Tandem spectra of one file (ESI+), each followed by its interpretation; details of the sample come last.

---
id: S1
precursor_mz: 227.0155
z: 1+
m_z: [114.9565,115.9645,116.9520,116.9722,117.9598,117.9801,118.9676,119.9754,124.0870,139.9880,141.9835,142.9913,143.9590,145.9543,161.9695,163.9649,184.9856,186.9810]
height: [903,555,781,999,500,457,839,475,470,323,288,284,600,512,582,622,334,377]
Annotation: Reads as inorganic or metal-containing ion. Retention time: 340 s.

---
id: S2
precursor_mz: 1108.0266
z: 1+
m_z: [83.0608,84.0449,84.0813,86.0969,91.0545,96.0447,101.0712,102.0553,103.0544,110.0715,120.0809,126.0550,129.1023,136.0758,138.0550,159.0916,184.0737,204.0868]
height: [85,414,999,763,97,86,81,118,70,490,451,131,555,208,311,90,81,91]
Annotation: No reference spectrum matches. No formula scored well. Small ions: 159.0916 C10H11N2+, 120.0809 C8H10N+, 110.0715 C5H8N3+, 103.0544 C8H7+, 102.0553 C4H8NO2+, 101.0712 C4H9N2O+, 96.0447 C5H6NO+, 91.0545 C7H7+, 86.0969 C5H12N+, 84.0813 C5H10N+, 84.0449 C4H6NO+, 83.0608 C4H7N2+. Commonly read as 120.0809 (phenylalanine immonium), 110.0715 (histidine immonium), 84.0813 (lysine or pipecolate immonium), though other structures fit. Retention time: 355 s.

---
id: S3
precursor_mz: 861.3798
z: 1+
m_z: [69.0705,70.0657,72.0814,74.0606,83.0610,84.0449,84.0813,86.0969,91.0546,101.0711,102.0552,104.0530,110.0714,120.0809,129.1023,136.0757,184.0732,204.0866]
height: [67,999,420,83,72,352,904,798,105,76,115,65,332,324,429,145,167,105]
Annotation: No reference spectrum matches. No formula scored well. Small ions: 120.0809 C8H10N+, 110.0714 C5H8N3+, 102.0552 C4H8NO2+, 101.0711 C4H9N2O+, 91.0546 C7H7+, 86.0969 C5H12N+, 84.0813 C5H10N+, 84.0449 C4H6NO+, 83.0610 C4H7N2+, 74.0606 C3H8NO+, 72.0814 C4H10N+, 70.0657 C4H8N+, 69.0705 C5H9+. Commonly read as 120.0809 (phenylalanine immonium), 110.0714 (histidine immonium), 84.0813 (lysine or pipecolate immonium), though other structures fit. Retention time: 357 s.

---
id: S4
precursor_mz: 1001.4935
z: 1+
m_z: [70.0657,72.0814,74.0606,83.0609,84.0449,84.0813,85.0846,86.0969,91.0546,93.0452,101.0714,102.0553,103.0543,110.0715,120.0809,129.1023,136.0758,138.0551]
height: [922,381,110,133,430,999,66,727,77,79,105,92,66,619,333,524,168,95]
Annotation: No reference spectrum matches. No formula scored well. Small ions: 120.0809 C8H10N+, 110.0715 C5H8N3+, 103.0543 C8H7+, 102.0553 C4H8NO2+, 101.0714 C4H9N2O+, 93.0452 C5H5N2+, 91.0546 C7H7+, 86.0969 C5H12N+, 84.0813 C5H10N+, 84.0449 C4H6NO+, 83.0609 C4H7N2+, 74.0606 C3H8NO+, 72.0814 C4H10N+, 70.0657 C4H8N+. Commonly read as 120.0809 (phenylalanine immonium), 110.0715 (histidine immonium), 84.0813 (lysine or pipecolate immonium), though other structures fit. Retention time: 359 s.

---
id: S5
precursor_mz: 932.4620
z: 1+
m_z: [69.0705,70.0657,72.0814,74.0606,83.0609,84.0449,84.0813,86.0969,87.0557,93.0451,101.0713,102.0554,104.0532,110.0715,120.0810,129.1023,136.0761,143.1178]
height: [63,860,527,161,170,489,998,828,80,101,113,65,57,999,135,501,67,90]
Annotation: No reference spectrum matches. No formula scored well. Small ions: 136.0761 C8H10NO+, 120.0810 C8H10N+, 110.0715 C5H8N3+, 102.0554 C4H8NO2+, 101.0713 C4H9N2O+, 93.0451 C5H5N2+, 87.0557 C3H7N2O+, 86.0969 C5H12N+, 84.0813 C5H10N+, 84.0449 C4H6NO+, 83.0609 C4H7N2+, 74.0606 C3H8NO+, 72.0814 C4H10N+, 70.0657 C4H8N+, 69.0705 C5H9+. Commonly read as 110.0715 (histidine immonium), 86.0969 (leucine or isoleucine immonium), 84.0813 (lysine or pipecolate immonium), though other structures fit. Retention time: 362 s.

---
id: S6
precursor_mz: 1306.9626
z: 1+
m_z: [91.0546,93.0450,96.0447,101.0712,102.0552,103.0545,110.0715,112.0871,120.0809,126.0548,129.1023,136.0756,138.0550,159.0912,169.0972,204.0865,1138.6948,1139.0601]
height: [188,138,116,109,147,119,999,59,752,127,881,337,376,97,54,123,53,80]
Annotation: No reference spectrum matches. No formula scored well. Small ions: 120.0809 C8H10N+, 112.0871 C5H10N3+, 110.0715 C5H8N3+, 103.0545 C8H7+, 102.0552 C4H8NO2+, 101.0712 C4H9N2O+, 96.0447 C5H6NO+, 93.0450 C5H5N2+, 91.0546 C7H7+. Commonly read as 120.0809 (phenylalanine immonium), 110.0715 (histidine immonium), 91.0546 (benzyl or tropylium), though other structures fit. Retention time: 364 s.

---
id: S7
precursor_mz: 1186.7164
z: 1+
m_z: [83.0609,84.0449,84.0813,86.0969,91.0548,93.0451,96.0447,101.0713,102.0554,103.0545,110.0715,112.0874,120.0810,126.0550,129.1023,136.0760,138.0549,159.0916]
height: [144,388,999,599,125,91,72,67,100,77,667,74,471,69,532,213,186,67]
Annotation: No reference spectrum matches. No formula scored well. Small ions: 159.0916 C10H11N2+, 120.0810 C8H10N+, 110.0715 C5H8N3+, 103.0545 C8H7+, 102.0554 C4H8NO2+, 101.0713 C4H9N2O+, 96.0447 C5H6NO+, 93.0451 C5H5N2+, 91.0548 C7H7+, 86.0969 C5H12N+, 84.0813 C5H10N+, 84.0449 C4H6NO+, 83.0609 C4H7N2+. Commonly read as 120.0810 (phenylalanine immonium), 110.0715 (histidine immonium), 84.0813 (lysine or pipecolate immonium), though other structures fit. Retention time: 365 s.

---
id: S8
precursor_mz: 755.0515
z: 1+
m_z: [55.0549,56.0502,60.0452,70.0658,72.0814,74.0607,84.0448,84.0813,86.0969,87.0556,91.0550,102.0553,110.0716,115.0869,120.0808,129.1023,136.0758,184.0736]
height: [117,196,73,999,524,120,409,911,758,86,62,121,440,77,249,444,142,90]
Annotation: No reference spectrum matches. No formula scored well. Small ions: 120.0808 C8H10N+, 115.0869 C5H11N2O+, 110.0716 C5H8N3+, 102.0553 C4H8NO2+, 91.0550 C7H7+, 87.0556 C3H7N2O+, 86.0969 C5H12N+, 84.0813 C5H10N+, 84.0448 C4H6NO+, 74.0607 C3H8NO+, 72.0814 C4H10N+, 70.0658 C4H8N+, 60.0452 C2H6NO+, 56.0502 C3H6N+, 55.0549 C4H7+. Commonly read as 120.0808 (phenylalanine immonium), 110.0716 (histidine immonium), 84.0813 (lysine or pipecolate immonium), though other structures fit. Retention time: 365 s.

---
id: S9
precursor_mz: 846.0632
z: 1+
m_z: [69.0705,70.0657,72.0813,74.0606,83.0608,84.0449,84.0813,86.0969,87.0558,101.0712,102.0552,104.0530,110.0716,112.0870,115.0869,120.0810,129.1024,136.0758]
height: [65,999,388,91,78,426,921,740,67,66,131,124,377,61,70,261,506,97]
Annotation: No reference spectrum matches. No formula scored well. Small ions: 120.0810 C8H10N+, 115.0869 C5H11N2O+, 112.0870 C5H10N3+, 110.0716 C5H8N3+, 102.0552 C4H8NO2+, 101.0712 C4H9N2O+, 87.0558 C3H7N2O+, 86.0969 C5H12N+, 84.0813 C5H10N+, 84.0449 C4H6NO+, 83.0608 C4H7N2+, 74.0606 C3H8NO+, 72.0813 C4H10N+, 70.0657 C4H8N+, 69.0705 C5H9+. Commonly read as 120.0810 (phenylalanine immonium), 110.0716 (histidine immonium), 84.0813 (lysine or pipecolate immonium), though other structures fit. Retention time: 366 s.

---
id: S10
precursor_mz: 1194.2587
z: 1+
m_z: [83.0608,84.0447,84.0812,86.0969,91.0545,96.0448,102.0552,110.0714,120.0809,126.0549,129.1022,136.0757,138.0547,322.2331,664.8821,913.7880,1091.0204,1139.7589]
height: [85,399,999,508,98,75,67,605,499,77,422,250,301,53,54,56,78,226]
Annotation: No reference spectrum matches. No formula scored well. Small ions: 120.0809 C8H10N+, 110.0714 C5H8N3+, 102.0552 C4H8NO2+, 96.0448 C5H6NO+, 91.0545 C7H7+, 86.0969 C5H12N+, 84.0812 C5H10N+, 84.0447 C4H6NO+, 83.0608 C4H7N2+. Commonly read as 120.0809 (phenylalanine immonium), 110.0714 (histidine immonium), 86.0969 (leucine or isoleucine immonium), though other structures fit. Retention time: 373 s.

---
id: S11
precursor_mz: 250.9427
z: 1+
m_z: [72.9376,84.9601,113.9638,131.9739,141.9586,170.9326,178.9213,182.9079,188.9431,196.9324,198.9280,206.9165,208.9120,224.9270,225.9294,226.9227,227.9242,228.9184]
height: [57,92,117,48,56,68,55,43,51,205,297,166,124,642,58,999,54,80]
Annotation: Reads as inorganic or metal-containing ion. Retention time: 387 s.

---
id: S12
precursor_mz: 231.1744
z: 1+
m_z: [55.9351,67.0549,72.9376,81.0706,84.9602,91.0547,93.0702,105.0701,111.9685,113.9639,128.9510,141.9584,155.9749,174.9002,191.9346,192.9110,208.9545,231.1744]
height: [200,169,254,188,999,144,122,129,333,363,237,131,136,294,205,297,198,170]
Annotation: Ion formula probably C16H23O+. The call may need more than this one scan. Much of the strong signal is not assigned to this ion. Retention time: 403 s.

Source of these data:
Organism or sample type: Mus musculus
Mass spectrometer: Q Exactive
Sample: extract: methanol-water (1:1); method: C8 column, positive mode, Q Exactive; material: heart slices; latitude and longitude as deposited: 35.19 N, 97.44 W
Data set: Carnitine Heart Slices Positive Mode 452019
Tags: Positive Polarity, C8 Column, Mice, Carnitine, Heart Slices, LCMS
